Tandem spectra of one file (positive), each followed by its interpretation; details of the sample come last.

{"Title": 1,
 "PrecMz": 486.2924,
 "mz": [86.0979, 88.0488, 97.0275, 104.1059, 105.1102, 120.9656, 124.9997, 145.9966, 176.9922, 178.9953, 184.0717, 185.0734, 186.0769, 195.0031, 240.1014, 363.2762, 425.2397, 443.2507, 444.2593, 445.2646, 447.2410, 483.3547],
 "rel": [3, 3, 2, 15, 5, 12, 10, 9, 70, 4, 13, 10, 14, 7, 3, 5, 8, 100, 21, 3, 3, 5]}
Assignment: Likely the lipid LPE O-18:2 (C23H46NO6P, [M+Na]+). Confidence 0.86. Observed at 6.9 min.
Peak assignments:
  104.1059: C5H14NO+
  145.9966: C2H6NNaO3P+
  176.9922: C3H7NaO5P+
  195.0031: C3H9NaO6P+
  425.2397: C21H39NaO5P+ loss of C2H7NO
  443.2507: C21H41NaO6P+ loss of C2H5N

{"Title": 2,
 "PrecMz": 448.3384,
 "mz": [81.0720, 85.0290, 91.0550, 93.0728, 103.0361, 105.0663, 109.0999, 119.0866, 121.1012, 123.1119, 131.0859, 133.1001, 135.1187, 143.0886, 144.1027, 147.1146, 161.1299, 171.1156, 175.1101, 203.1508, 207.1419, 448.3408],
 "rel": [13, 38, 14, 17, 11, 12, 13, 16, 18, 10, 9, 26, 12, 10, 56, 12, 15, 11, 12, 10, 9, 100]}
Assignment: The ion is C27H46NO4+. Observed at 6.9 min.

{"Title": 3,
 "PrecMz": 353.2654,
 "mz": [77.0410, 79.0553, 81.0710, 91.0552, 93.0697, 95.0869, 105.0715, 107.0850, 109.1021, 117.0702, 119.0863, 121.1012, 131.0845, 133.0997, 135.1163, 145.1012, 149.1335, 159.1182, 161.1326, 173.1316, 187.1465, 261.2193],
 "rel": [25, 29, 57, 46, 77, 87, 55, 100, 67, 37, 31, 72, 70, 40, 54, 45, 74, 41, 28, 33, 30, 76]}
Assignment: Best ion formula, uncertain: C21H37O4+. This scan alone may not settle the call. Observed at 7.3 min.

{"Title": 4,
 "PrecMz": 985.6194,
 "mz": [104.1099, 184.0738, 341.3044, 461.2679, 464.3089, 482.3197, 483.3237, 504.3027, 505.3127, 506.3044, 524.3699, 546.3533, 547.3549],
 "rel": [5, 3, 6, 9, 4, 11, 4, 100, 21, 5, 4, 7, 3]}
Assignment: Best ion formula, uncertain: C46H96N2NaO14P2+. Confidence 0.78. Observed at 7.2 min.

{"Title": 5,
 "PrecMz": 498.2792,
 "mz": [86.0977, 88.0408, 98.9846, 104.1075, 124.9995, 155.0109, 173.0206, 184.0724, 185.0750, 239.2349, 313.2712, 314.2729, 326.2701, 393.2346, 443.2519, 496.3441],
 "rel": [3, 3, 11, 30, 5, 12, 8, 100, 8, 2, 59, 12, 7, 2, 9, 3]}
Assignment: Tentatively the lipid LPS 16:0 (C22H44NO9P, [M+H]+). Confidence 0.67. Observed at 6.9 min.
Peak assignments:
  98.9846: H4O4P+
  104.1075: C5H14NO+
  124.9995: C2H6O4P+
  155.0109: C3H8O5P+
  173.0206: C3H10O6P+
  184.0724: C5H15NO4P+
  326.2701: C19H36NO3+

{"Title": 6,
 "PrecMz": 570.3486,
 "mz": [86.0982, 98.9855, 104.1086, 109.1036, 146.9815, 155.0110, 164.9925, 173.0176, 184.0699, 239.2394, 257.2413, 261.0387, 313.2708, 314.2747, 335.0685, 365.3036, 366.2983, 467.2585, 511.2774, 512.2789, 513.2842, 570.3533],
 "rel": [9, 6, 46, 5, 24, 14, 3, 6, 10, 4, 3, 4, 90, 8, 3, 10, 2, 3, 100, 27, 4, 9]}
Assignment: Tentatively the lipid LPC 20:2 (C28H54NO7P, [M+Na]+). Observed at 6.9 min.

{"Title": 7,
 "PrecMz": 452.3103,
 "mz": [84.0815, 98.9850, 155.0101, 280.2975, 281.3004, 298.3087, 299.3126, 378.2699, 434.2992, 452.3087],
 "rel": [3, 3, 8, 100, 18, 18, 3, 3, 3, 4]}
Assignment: The ion is C22H47NO6P+. This scan alone may not settle the call. Observed at 7.0 min.

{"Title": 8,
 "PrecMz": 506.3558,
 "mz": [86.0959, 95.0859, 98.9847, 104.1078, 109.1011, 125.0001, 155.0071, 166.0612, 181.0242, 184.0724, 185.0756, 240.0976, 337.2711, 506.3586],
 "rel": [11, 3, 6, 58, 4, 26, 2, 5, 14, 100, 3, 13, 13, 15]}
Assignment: Tentatively the lipid LPC O-18:2 (C26H52NO6P, [M+H]+). Confidence 0.51. Observed at 7.0 min.
Peak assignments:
  86.0959: C5H12N+
  98.9847: H4O4P+
  104.1078: C5H14NO+
  125.0001: C2H6O4P+
  184.0724: C5H15NO4P+
  506.3586: C26H53NO6P+ precursor

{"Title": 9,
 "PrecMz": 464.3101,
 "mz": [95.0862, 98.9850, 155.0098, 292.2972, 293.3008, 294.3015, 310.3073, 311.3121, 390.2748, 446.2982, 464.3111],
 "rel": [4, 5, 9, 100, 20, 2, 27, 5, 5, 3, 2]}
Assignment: The ion is C23H47NO6P+. This scan alone may not settle the call. Observed at 6.9 min.

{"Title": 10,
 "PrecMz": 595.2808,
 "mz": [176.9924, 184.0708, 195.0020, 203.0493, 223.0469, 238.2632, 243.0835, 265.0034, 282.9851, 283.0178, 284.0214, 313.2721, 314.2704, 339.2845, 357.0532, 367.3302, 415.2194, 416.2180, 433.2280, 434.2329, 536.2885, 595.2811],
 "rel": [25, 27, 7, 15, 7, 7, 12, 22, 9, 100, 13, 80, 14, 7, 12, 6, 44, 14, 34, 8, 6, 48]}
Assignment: Likely the lipid LPI 16:0 (C25H49O12P, [M+Na]+). Confidence 0.78. Observed at 6.9 min.
Peak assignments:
  176.9924: C3H7NaO5P+
  195.0020: C3H9NaO6P+
  243.0835: C9H16NaO6+
  283.0178: C6H13NaO9P+
  313.2721: C19H37O3+
  415.2194: C19H37NaO6P+
  595.2811: C25H49NaO12P+ precursor

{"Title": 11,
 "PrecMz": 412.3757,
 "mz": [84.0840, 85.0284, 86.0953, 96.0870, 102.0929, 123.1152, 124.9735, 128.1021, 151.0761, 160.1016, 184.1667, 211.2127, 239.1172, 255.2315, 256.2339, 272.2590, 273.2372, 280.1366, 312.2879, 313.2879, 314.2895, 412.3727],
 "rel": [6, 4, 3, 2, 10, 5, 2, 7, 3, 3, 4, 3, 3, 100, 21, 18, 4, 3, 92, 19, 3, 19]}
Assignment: Ion C25H50NO3+, likely [M+H]+ of C25H49NO3; structure open. Likely class: Fatty Acyls. This scan alone may not settle the call. Confidence 0.84. Observed at 6.8 min.
Chance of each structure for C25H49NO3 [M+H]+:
  CCCCCCCCCCCCCC(=O)OCCN1C(C)(C)CC(O)CC1(C)C (in silico) 0.16
  none of these 0.84
Peak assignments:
  85.0284: C4H5O2+
  255.2315: C16H31O2+
  272.2590: C16H34NO2+
  312.2879: C19H38NO2+
  313.2879: C23H37+ loss of C2H13NO3

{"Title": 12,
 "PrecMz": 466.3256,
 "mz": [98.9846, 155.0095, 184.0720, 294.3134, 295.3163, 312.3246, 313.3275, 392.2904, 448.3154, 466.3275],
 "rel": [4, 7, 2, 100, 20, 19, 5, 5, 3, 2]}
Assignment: The ion is C23H49NO6P+. This scan alone may not settle the call. Observed at 7.3 min.

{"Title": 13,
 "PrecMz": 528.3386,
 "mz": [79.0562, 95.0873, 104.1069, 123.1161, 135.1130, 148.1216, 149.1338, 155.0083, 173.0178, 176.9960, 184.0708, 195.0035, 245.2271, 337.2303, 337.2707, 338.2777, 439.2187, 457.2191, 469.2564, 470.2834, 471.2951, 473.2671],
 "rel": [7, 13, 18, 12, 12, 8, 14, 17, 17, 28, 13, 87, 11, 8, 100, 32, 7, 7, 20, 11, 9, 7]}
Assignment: Ion C26H52NNaO6P+, likely [M+Na]+ of C26H52NO6P; structure open. Likely class: Glycerophospholipids. This scan alone may not settle the call. Confidence 0.83. Observed at 7.0 min.
Peak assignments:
  104.1069: C5H14NO+
  123.1161: C9H15+
  195.0035: C3H9NaO6P+
  245.2271: C18H29+
  337.2707: C19H38NaO3+

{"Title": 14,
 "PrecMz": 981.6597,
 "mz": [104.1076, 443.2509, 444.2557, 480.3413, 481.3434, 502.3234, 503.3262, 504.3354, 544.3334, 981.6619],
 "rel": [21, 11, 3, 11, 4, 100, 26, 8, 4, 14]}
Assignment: Best ion formula, uncertain: C48H100N2NaO12P2+. This ion alone may not settle the call. Confidence 0.70. Observed at 6.8 min.
Peak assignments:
  104.1076: C5H14NO+
  981.6619: C48H100N2NaO12P2+ precursor

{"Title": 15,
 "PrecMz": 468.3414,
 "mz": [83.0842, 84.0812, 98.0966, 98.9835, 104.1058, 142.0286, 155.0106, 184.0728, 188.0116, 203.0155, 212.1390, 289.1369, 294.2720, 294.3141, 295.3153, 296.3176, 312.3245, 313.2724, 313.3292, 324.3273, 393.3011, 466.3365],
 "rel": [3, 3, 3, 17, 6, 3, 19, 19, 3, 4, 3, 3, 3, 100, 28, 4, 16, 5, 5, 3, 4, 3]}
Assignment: Tentatively the lipid LPE O-18:0 (C23H50NO6P, [M+H]+). Confidence 0.63. Observed at 7.3 min.
Peak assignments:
  98.9835: H4O4P+
  155.0106: C3H8O5P+
  184.0728: C5H15NO4P+
  294.3141: C20H40N+
  312.3245: C20H42NO+
  313.2724: C19H37O3+

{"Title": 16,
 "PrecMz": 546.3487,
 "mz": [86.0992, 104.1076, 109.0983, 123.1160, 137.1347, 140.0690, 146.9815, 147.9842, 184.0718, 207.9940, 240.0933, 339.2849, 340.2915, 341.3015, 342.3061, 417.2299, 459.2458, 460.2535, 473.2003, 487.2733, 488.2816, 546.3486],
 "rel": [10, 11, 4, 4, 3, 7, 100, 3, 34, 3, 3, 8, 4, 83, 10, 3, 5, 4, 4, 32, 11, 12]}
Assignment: Likely the lipid LPC 18:0 (C26H54NO7P, [M+Na]+). Confidence 0.75. Observed at 7.1 min.
Peak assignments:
  104.1076: C5H14NO+
  140.0690: C5H11NNaO2+
  146.9815: C2H5NaO4P+
  184.0718: C9H12O4+•
  339.2849: C19H40NaO3+
  459.2458: C21H41NaO7P+ loss of C5H13N
  546.3486: C26H54NNaO7P+ precursor

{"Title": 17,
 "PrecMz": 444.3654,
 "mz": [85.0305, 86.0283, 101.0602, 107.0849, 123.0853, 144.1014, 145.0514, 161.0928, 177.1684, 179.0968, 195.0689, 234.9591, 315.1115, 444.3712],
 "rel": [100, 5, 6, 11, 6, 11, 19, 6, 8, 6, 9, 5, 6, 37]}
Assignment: The ion is C25H50NO5+. This scan alone may not settle the call. Much of the strong signal is not assigned to this ion. Observed at 7.0 min.

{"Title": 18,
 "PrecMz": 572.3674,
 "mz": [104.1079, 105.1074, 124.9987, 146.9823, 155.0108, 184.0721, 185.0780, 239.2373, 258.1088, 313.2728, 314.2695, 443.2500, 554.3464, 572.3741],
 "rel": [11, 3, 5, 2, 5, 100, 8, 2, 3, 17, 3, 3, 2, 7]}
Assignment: Likely the lipid LPC 22:4 (C30H54NO7P, [M+H]+). Confidence 0.72. Observed at 6.8 min.
Peak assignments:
  124.9987: C2H6O4P+
  155.0108: C3H8O5P+
  184.0721: C5H15NO4P+
  313.2728: C19H37O3+
  572.3741: C30H55NO7P+ precursor

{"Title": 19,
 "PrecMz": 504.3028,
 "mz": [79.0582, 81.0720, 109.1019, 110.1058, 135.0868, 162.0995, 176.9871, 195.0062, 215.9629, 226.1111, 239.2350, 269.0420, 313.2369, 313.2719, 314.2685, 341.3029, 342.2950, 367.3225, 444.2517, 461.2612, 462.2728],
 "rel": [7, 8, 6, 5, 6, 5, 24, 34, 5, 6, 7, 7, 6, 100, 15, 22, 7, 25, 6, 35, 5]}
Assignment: Likely the lipid LPE 18:0 (C23H48NO7P, [M+Na]+). Confidence 0.73. Observed at 7.3 min.
Peak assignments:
  109.1019: C8H13+
  313.2369: C18H33O4+
  313.2719: C19H37O3+
  314.2685: C18H36NO3+
  341.3029: C21H41O3+
  461.2612: C21H43NaO7P+ loss of C2H5N

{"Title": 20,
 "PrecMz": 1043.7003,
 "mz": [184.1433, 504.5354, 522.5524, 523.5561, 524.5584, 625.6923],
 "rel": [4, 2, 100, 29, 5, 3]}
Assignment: The ion is C52H105N2O14P2+. This scan alone may not settle the call. Much of the strong signal is not assigned to this ion. Observed at 6.8 min.

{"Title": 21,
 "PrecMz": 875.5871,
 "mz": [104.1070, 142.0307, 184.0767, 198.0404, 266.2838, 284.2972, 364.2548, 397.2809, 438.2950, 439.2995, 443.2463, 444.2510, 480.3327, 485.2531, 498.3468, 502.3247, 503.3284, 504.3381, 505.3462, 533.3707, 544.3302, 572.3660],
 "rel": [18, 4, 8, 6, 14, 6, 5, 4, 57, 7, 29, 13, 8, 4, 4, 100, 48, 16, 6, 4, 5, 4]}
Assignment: Best ion formula, uncertain: C42H89N2O12P2+. This ion alone may not settle the call. Confidence 0.58. Observed at 6.9 min.
Peak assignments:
  104.1070: C5H14NO+
  198.0404: C8H8NO5+
  266.2838: C18H36N+
  438.2950: C21H45NO6P+
  480.3327: C27H46NO6+
  498.3468: C24H54NO5P2+
  505.3462: C25H49N2O8+

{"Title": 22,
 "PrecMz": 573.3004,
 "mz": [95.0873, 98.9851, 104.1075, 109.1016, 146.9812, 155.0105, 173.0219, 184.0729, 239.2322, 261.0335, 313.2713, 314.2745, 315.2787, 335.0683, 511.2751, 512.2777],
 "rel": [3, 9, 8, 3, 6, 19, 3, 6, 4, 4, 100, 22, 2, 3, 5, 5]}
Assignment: Best ion formula, uncertain: C25H50O12P+. This scan alone may not settle the call. Observed at 7.0 min.

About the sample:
Sample origin: Mus musculus
MS platform: maXis 4G
Preparation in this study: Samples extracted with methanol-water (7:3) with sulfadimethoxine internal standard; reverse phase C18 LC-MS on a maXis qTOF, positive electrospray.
Material: stomach
Extract: methanol-water (7:3)
Treatment: vehicle
Data set: Bile acids gavage experiment
Tags: bile acids, mice
Repository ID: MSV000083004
